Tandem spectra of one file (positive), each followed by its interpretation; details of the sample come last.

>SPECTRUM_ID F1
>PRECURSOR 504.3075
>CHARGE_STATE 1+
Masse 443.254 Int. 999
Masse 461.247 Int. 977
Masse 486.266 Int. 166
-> The ion is C23H48NNaO7P+. A better scan would help confirm this. It comes off at 9.7 min.

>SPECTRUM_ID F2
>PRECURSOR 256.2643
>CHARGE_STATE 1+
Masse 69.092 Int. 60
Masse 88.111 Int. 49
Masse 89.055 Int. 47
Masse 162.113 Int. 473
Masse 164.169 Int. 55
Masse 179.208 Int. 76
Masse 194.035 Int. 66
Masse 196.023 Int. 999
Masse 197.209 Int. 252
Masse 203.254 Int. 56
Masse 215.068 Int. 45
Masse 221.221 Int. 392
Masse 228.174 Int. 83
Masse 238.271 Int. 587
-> The ion is C16H34NO+. A better scan would help confirm this. Some main peaks are unassigned, so the spectrum may be mixed. It comes off at 9.7 min.

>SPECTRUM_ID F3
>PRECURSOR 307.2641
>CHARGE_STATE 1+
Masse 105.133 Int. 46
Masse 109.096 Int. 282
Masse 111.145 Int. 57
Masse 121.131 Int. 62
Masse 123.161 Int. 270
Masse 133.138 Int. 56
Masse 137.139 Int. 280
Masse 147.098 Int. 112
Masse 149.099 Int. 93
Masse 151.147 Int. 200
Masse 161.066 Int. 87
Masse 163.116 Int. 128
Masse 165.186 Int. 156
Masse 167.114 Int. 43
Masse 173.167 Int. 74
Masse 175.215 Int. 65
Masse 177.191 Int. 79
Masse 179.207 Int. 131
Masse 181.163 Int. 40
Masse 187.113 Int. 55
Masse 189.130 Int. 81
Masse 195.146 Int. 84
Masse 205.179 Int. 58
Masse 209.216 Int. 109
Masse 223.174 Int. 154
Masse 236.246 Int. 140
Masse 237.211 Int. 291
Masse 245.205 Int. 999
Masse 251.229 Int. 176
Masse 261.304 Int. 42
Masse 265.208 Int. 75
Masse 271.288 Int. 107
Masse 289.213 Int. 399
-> Best ion formula, uncertain: C20H35O2+. A better scan would help confirm this. Some main peaks are unassigned, so the spectrum may be mixed. It comes off at 9.7 min.

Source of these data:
Organism: Homo sapiens
MS platform: LTQ Orbitrap Velos
Study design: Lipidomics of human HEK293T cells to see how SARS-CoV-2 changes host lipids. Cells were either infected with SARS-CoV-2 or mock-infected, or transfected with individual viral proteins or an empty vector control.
Strain: HEK293T-ACE2
Material: cells
Treatment: mock infection
Data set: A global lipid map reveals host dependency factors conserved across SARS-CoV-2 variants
